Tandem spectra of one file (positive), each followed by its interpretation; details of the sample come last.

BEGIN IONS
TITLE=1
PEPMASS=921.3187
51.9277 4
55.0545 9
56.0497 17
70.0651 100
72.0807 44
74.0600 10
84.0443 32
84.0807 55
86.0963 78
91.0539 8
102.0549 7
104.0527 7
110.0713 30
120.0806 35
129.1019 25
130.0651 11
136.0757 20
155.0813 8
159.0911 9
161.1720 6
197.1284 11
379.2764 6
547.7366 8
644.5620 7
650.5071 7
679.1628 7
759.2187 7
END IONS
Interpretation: Fragments with one fitting formula: 159.0911 C10H11N2+, 155.0813 C7H11N2O2+, 136.0757 C8H10NO+, 130.0651 C9H8N+, 129.1019 C6H13N2O+, 120.0806 C8H10N+, 110.0713 C5H8N3+, 102.0549 C4H8NO2+, 91.0539 C7H7+, 86.0963 C5H12N+, 84.0807 C5H10N+, 84.0443 C4H6NO+, 74.0600 C3H8NO+, 72.0807 C4H10N+, 70.0651 C4H8N+, 56.0497 C3H6N+, 55.0545 C4H7+. Possible markers: 136.0757 (tyrosine immonium), 120.0806 (phenylalanine immonium), 110.0713 (histidine immonium). No confident formula. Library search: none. RT = 5.1 min

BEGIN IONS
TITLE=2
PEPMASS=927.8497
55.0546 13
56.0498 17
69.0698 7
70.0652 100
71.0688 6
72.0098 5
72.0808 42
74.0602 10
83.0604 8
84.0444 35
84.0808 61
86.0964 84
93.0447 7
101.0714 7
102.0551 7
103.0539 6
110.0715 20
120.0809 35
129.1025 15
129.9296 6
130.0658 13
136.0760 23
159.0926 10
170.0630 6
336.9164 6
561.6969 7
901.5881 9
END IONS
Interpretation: Fragments with one fitting formula: 136.0760 C8H10NO+, 129.1025 C6H13N2O+, 120.0809 C8H10N+, 103.0539 C8H7+, 102.0551 C4H8NO2+, 101.0714 C4H9N2O+, 93.0447 C5H5N2+, 86.0964 C5H12N+, 84.0808 C5H10N+, 84.0444 C4H6NO+, 83.0604 C4H7N2+, 74.0602 C3H8NO+, 72.0808 C4H10N+, 70.0652 C4H8N+, 69.0698 C5H9+, 56.0498 C3H6N+, 55.0546 C4H7+. Possible markers: 136.0760 (tyrosine immonium), 120.0809 (phenylalanine immonium), 86.0964 (leucine or isoleucine immonium). No confident formula. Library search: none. RT = 5.1 min

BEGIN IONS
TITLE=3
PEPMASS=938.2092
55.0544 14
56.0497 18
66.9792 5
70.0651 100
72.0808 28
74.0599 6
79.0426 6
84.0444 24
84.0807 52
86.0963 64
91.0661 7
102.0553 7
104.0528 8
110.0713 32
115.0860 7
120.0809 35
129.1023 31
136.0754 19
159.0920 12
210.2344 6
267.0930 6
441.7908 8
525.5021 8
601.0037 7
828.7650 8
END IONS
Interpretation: Fragments with one fitting formula: 159.0920 C10H11N2+, 136.0754 C8H10NO+, 129.1023 C6H13N2O+, 120.0809 C8H10N+, 115.0860 C5H11N2O+, 110.0713 C5H8N3+, 102.0553 C4H8NO2+, 86.0963 C5H12N+, 84.0807 C5H10N+, 84.0444 C4H6NO+, 74.0599 C3H8NO+, 72.0808 C4H10N+, 70.0651 C4H8N+, 56.0497 C3H6N+, 55.0544 C4H7+. Possible markers: 136.0754 (tyrosine immonium), 120.0809 (phenylalanine immonium), 110.0713 (histidine immonium). No confident formula. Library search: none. RT = 5.1 min

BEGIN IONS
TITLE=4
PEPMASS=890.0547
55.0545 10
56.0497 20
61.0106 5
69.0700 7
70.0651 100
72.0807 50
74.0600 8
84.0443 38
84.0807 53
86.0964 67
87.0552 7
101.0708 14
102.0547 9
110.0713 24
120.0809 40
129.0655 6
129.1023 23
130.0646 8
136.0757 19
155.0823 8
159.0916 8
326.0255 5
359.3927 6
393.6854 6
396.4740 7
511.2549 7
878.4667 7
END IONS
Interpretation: Fragments with one fitting formula: 159.0916 C10H11N2+, 136.0757 C8H10NO+, 130.0646 C9H8N+, 129.1023 C6H13N2O+, 129.0655 C5H9N2O2+, 120.0809 C8H10N+, 110.0713 C5H8N3+, 102.0547 C4H8NO2+, 101.0708 C4H9N2O+, 87.0552 C3H7N2O+, 86.0964 C5H12N+, 84.0807 C5H10N+, 84.0443 C4H6NO+, 74.0600 C3H8NO+, 72.0807 C4H10N+, 70.0651 C4H8N+, 69.0700 C5H9+, 56.0497 C3H6N+, 55.0545 C4H7+. Possible markers: 136.0757 (tyrosine immonium), 120.0809 (phenylalanine immonium), 110.0713 (histidine immonium). No confident formula. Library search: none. RT = 5.1 min

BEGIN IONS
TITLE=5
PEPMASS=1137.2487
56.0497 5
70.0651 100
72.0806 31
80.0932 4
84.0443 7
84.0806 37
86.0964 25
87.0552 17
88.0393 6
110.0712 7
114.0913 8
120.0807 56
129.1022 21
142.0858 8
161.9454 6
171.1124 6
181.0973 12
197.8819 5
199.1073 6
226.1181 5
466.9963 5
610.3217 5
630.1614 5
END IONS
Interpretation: Fragments with one fitting formula: 129.1022 C6H13N2O+, 120.0807 C8H10N+, 114.0913 C6H12NO+, 110.0712 C5H8N3+, 88.0393 C3H6NO2+, 87.0552 C3H7N2O+, 86.0964 C5H12N+, 84.0806 C5H10N+, 84.0443 C4H6NO+, 72.0806 C4H10N+, 70.0651 C4H8N+, 56.0497 C3H6N+. Possible markers: 120.0807 (phenylalanine immonium), 86.0964 (leucine or isoleucine immonium), 84.0806 (lysine or pipecolate immonium). No confident formula. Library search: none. RT = 5.3 min

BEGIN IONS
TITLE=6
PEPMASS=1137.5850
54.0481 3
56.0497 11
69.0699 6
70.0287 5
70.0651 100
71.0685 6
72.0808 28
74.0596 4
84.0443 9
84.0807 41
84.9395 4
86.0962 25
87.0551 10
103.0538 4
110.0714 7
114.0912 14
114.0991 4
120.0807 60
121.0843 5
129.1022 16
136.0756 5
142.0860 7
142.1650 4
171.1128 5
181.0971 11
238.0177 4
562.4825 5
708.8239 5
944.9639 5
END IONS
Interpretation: Fragments with one fitting formula: 171.1128 C8H15N2O2+, 142.0860 C7H12NO2+, 129.1022 C6H13N2O+, 120.0807 C8H10N+, 114.0912 C6H12NO+, 110.0714 C5H8N3+, 87.0551 C3H7N2O+, 86.0962 C5H12N+, 84.0807 C5H10N+, 84.0443 C4H6NO+, 72.0808 C4H10N+, 70.0651 C4H8N+, 70.0287 C3H4NO+, 69.0699 C5H9+, 56.0497 C3H6N+. Possible markers: 120.0807 (phenylalanine immonium), 86.0962 (leucine or isoleucine immonium), 84.0807 (lysine or pipecolate immonium). No confident formula. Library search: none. RT = 5.3 min

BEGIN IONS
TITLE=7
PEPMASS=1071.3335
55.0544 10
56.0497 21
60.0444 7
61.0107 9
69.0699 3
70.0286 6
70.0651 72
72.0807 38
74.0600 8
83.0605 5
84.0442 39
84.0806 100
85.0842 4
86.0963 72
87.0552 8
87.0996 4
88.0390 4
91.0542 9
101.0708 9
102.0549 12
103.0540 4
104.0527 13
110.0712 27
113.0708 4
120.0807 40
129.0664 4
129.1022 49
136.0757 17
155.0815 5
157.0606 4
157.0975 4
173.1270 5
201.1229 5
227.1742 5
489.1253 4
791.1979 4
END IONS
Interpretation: Fragments with one fitting formula: 136.0757 C8H10NO+, 129.1022 C6H13N2O+, 120.0807 C8H10N+, 110.0712 C5H8N3+, 102.0549 C4H8NO2+, 101.0708 C4H9N2O+, 91.0542 C7H7+, 87.0552 C3H7N2O+, 86.0963 C5H12N+, 84.0806 C5H10N+, 84.0442 C4H6NO+, 74.0600 C3H8NO+, 72.0807 C4H10N+, 70.0651 C4H8N+, 70.0286 C3H4NO+, 60.0444 C2H6NO+, 56.0497 C3H6N+, 55.0544 C4H7+. Possible markers: 136.0757 (tyrosine immonium), 120.0807 (phenylalanine immonium), 110.0712 (histidine immonium). No confident formula. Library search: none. RT = 5.3 min

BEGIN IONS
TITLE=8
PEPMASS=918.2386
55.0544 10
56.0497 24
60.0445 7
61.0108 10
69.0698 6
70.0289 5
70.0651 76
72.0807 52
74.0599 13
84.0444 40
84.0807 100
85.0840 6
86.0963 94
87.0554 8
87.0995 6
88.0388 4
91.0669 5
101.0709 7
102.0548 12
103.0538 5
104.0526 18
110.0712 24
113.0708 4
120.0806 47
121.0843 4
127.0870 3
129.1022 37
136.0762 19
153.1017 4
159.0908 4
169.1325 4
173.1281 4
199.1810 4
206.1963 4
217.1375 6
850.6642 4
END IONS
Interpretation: Fragments with one fitting formula: 136.0762 C8H10NO+, 129.1022 C6H13N2O+, 120.0806 C8H10N+, 110.0712 C5H8N3+, 102.0548 C4H8NO2+, 101.0709 C4H9N2O+, 87.0554 C3H7N2O+, 86.0963 C5H12N+, 84.0807 C5H10N+, 84.0444 C4H6NO+, 74.0599 C3H8NO+, 72.0807 C4H10N+, 70.0651 C4H8N+, 69.0698 C5H9+, 60.0445 C2H6NO+, 56.0497 C3H6N+, 55.0544 C4H7+. Possible markers: 136.0762 (tyrosine immonium), 120.0806 (phenylalanine immonium), 110.0712 (histidine immonium). No confident formula. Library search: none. RT = 5.3 min

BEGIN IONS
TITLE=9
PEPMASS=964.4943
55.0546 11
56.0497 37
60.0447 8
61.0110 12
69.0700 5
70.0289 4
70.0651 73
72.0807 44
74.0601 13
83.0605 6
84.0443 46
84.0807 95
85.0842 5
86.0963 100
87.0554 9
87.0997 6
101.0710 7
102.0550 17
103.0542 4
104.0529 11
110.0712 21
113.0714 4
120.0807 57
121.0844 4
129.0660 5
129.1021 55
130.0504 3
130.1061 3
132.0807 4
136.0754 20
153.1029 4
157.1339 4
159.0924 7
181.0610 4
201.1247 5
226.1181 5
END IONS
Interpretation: Fragments with one fitting formula: 136.0754 C8H10NO+, 129.1021 C6H13N2O+, 120.0807 C8H10N+, 110.0712 C5H8N3+, 102.0550 C4H8NO2+, 101.0710 C4H9N2O+, 87.0554 C3H7N2O+, 86.0963 C5H12N+, 84.0807 C5H10N+, 84.0443 C4H6NO+, 83.0605 C4H7N2+, 74.0601 C3H8NO+, 72.0807 C4H10N+, 70.0651 C4H8N+, 69.0700 C5H9+, 60.0447 C2H6NO+, 56.0497 C3H6N+, 55.0546 C4H7+. Possible markers: 136.0754 (tyrosine immonium), 120.0807 (phenylalanine immonium), 110.0712 (histidine immonium). No confident formula. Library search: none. RT = 5.3 min

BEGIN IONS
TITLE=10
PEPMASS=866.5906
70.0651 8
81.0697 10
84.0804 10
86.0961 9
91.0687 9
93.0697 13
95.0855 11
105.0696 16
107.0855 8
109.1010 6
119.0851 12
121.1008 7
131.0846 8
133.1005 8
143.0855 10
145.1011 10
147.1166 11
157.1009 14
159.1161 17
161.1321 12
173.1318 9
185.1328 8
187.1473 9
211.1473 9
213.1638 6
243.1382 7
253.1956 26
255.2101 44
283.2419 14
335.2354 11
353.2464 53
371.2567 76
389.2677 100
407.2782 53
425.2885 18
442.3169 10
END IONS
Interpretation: Fragments with one fitting formula: 173.1318 C13H17+, 161.1321 C12H17+, 159.1161 C12H15+, 157.1009 C12H13+, 147.1166 C11H15+, 145.1011 C11H13+, 143.0855 C11H11+, 133.1005 C10H13+, 121.1008 C9H13+, 119.0851 C9H11+, 109.1010 C8H13+, 107.0855 C8H11+, 105.0696 C8H9+, 95.0855 C7H11+, 93.0697 C7H9+, 86.0961 C5H12N+, 84.0804 C5H10N+, 81.0697 C6H9+, 70.0651 C4H8N+. No confident formula. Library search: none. RT = 5.5 min

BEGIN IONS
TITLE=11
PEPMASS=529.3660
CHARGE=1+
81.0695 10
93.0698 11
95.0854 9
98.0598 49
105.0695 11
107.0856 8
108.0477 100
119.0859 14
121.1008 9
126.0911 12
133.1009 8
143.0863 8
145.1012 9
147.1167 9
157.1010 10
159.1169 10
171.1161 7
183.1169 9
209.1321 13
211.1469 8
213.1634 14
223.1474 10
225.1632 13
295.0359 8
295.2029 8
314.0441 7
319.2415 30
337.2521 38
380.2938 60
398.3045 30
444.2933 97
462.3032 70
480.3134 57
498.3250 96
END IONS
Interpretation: Neutral losses: CH5N to 498.3250. Fragments with one fitting formula: 171.1161 C13H15+, 159.1169 C12H15+, 157.1010 C12H13+, 147.1167 C11H15+, 145.1012 C11H13+, 133.1009 C10H13+, 126.0911 C7H12NO+, 121.1008 C9H13+, 119.0859 C9H11+, 107.0856 C8H11+, 105.0695 C8H9+, 98.0598 C5H8NO+, 95.0854 C7H11+, 93.0698 C7H9+, 81.0695 C6H9+. Ranked ion formulas (unconfirmed): C28H53N2O5S+ 0.47. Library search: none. RT = 5.6 min

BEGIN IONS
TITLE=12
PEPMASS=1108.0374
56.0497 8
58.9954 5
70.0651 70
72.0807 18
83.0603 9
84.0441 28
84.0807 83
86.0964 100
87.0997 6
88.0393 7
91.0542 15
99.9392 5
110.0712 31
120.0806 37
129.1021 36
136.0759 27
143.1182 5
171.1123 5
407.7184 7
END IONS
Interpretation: Fragments with one fitting formula: 143.1182 C7H15N2O+, 136.0759 C8H10NO+, 129.1021 C6H13N2O+, 120.0806 C8H10N+, 110.0712 C5H8N3+, 91.0542 C7H7+, 88.0393 C3H6NO2+, 86.0964 C5H12N+, 84.0807 C5H10N+, 84.0441 C4H6NO+, 83.0603 C4H7N2+, 72.0807 C4H10N+, 70.0651 C4H8N+, 56.0497 C3H6N+. Possible markers: 136.0759 (tyrosine immonium), 120.0806 (phenylalanine immonium), 110.0712 (histidine immonium). No confident formula. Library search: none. RT = 5.7 min

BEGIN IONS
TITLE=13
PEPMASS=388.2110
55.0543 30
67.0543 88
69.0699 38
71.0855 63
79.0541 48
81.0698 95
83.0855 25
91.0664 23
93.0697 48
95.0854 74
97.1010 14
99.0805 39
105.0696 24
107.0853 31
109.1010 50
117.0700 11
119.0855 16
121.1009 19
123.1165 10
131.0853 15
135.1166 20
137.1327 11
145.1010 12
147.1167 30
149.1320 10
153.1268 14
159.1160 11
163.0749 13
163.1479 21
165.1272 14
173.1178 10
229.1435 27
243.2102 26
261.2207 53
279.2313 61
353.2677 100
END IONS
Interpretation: Fragments with one fitting formula: 173.1178 C9H17O3+, 165.1272 C11H17O+, 163.1479 C12H19+, 149.1320 C11H17+, 147.1167 C11H15+, 145.1010 C11H13+, 137.1327 C10H17+, 135.1166 C10H15+, 131.0853 C10H11+, 123.1165 C9H15+, 121.1009 C9H13+, 119.0855 C9H11+, 117.0700 C9H9+, 109.1010 C8H13+, 107.0853 C8H11+, 105.0696 C8H9+, 99.0805 C6H11O+, 97.1010 C7H13+, 95.0854 C7H11+, 93.0697 C7H9+, 83.0855 C6H11+, 81.0698 C6H9+, 79.0541 C6H7+, 71.0855 C5H11+, 69.0699 C5H9+, 67.0543 C5H7+, 55.0543 C4H7+. No confident formula. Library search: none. RT = 7.5 min

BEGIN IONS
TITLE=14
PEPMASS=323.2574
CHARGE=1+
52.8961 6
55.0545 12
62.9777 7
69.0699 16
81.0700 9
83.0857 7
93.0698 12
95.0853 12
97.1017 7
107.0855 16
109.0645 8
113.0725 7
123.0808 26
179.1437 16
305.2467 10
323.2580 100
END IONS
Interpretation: C20H35O3+; most likely C20H34O3 as [M+H]+. No structure assigned. Class: Hydroxy acids and derivatives. RT = 8.7 min.
Peaks:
- 55.0545: C4H7+
- 69.0699: C5H9+
- 81.0700: C6H9+
- 83.0857: C6H11+
- 93.0698: C7H9+
- 95.0853: C7H11+
- 97.1017: C7H13+
- 107.0855: C8H11+
- 109.0645: C7H9O+
- 123.0808: C8H11O+
- 179.1437: C12H19O+
- 305.2467: C20H33O2+ (loss of H2O)
- 323.2580: C20H35O3+ precursor
Ranked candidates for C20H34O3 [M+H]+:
- CCCCCc1oc(CCCCCCCCC(=O)O)c(C)c1C 0.50
- CCCc1oc(CCCCCCCCCCC(=O)O)c(C)c1C 0.10
- 7-(5-heptyl-3,4-dimethylfuran-2-yl)heptanoic acid, CCCCCCCc1oc(CCCCCCC(=O)O)c(C)c1C 0.07
- 9-(5-hexyl-3-methylfuran-2-yl)nonanoic acid, CCCCCCc1cc(C)c(CCCCCCCCC(=O)O)o1 0.07
- 13-(5-propylfuran-2-yl)tridecanoic acid, CCCc1ccc(CCCCCCCCCCCCC(=O)O)o1 0.03
- something else 0.23

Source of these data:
Species: Mus musculus
MS platform: Q Exactive
Preparation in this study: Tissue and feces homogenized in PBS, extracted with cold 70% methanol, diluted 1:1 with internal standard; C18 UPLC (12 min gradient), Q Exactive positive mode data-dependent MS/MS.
Extract: 70% methanol
Genotype: Baat knockout
Material: ileum
Project: BAAT knockout mouse metabolome
